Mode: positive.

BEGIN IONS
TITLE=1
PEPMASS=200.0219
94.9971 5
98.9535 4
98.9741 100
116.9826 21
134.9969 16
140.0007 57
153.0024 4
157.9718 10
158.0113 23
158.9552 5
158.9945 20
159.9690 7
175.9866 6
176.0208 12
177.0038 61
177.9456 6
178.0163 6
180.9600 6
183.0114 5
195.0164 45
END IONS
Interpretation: Likely calcium adduct ion: CaC6H10NO4+. Elutes at 101 s.

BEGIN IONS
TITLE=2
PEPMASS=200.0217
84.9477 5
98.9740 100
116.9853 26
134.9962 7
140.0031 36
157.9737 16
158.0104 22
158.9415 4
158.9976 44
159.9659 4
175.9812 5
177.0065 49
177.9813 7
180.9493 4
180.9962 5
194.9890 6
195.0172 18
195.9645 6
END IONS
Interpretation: Likely calcium adduct ion: CaC6H10NO4+. Elutes at 102 s.

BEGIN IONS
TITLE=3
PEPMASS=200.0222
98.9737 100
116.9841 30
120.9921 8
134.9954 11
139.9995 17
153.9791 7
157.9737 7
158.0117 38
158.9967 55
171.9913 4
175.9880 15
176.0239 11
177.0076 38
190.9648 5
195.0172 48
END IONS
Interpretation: Likely calcium adduct ion: CaC6H10NO4+. Elutes at 104 s.

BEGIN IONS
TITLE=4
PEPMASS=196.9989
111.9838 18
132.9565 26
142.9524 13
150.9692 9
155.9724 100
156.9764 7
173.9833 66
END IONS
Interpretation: Reads as inorganic or metal-containing ion. Elutes at 105 s.

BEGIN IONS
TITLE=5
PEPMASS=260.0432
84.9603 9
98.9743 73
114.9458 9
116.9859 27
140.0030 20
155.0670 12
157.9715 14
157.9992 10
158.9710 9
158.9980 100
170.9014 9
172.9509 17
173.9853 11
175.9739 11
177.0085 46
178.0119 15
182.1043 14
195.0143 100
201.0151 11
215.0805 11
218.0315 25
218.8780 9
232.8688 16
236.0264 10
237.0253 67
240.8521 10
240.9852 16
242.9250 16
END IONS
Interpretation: Likely calcium adduct ion: CaC8H14NO6+. Elutes at 107 s.

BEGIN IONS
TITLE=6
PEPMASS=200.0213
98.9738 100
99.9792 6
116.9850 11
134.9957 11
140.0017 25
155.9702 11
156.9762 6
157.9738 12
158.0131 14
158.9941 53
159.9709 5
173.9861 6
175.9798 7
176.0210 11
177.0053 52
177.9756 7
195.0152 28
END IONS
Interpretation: Likely calcium adduct ion: CaC6H10NO4+. Elutes at 108 s.

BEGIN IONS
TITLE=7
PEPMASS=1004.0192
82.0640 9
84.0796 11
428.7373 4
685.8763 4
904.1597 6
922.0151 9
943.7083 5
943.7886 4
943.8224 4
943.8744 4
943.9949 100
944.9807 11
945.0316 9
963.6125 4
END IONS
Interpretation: Neutral losses: C2H4O2 to 943.9949. Elutes at 109 s.

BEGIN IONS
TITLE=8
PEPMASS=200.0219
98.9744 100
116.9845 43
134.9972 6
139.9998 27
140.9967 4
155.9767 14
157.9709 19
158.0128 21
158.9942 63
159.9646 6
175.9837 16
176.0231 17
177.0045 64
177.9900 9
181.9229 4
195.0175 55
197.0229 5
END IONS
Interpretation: Likely calcium adduct ion: CaC6H10NO4+. Elutes at 109 s.

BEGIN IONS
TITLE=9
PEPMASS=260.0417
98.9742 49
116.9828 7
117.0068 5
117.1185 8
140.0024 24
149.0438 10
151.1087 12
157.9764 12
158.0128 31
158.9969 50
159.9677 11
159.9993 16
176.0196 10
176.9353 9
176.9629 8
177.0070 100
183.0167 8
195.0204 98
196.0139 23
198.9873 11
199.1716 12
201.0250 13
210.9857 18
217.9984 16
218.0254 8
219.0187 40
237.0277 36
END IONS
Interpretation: Likely calcium adduct ion: CaC8H14NO6+. Elutes at 110 s.

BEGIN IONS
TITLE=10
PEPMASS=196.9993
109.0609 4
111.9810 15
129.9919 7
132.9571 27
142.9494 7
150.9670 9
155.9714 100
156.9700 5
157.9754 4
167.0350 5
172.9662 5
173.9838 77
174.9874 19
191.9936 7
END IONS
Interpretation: Reads as inorganic or metal-containing ion. Elutes at 113 s.

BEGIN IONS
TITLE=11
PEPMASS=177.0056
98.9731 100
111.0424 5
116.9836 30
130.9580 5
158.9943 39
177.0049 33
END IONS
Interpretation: Reads as inorganic or metal-containing ion. Elutes at 115 s.

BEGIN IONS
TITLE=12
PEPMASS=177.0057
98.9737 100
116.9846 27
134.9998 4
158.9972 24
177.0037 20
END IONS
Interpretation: Reads as inorganic or metal-containing ion. Elutes at 116 s.

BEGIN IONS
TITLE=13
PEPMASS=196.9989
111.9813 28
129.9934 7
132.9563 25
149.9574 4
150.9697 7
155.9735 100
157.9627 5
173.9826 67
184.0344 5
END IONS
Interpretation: Reads as inorganic or metal-containing ion. Elutes at 116 s.

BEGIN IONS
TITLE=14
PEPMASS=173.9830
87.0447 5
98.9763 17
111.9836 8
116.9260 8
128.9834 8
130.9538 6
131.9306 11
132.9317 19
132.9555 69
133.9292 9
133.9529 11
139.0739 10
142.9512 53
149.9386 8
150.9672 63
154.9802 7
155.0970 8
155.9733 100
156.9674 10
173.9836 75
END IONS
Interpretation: Reads as inorganic or metal-containing ion. Elutes at 116 s.

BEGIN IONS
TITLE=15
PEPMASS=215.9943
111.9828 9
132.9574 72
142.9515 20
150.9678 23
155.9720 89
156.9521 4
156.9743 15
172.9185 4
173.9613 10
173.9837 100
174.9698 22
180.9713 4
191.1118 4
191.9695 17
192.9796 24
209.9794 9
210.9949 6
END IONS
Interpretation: Reads as inorganic or metal-containing ion. Elutes at 117 s.

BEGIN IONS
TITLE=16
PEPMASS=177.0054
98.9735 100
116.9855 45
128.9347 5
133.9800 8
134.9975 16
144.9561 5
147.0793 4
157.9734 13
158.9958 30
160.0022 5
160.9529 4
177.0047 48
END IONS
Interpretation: Reads as inorganic or metal-containing ion. Elutes at 117 s.

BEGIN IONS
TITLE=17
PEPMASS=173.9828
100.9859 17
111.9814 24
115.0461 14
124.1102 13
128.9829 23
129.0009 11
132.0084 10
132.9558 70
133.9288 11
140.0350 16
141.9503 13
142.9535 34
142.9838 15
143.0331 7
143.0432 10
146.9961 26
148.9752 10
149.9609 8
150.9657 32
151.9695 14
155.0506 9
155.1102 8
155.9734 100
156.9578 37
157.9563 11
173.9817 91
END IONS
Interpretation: Reads as inorganic or metal-containing ion. This scan alone may not settle the call. Elutes at 118 s.

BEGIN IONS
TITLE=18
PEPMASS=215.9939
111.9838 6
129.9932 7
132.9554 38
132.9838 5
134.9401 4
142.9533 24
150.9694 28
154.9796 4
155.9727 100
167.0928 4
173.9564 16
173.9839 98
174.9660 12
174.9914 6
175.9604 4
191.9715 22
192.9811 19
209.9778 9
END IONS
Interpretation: Reads as inorganic or metal-containing ion. Elutes at 118 s.

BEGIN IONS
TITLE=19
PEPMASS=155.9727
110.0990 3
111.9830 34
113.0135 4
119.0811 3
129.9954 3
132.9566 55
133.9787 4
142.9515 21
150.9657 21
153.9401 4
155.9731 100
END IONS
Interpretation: Reads as inorganic or metal-containing ion. Elutes at 119 s.

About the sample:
Mass spectrometer: maXis
This injection: run type: blank
Project: CalTech murine model autism study
Accession: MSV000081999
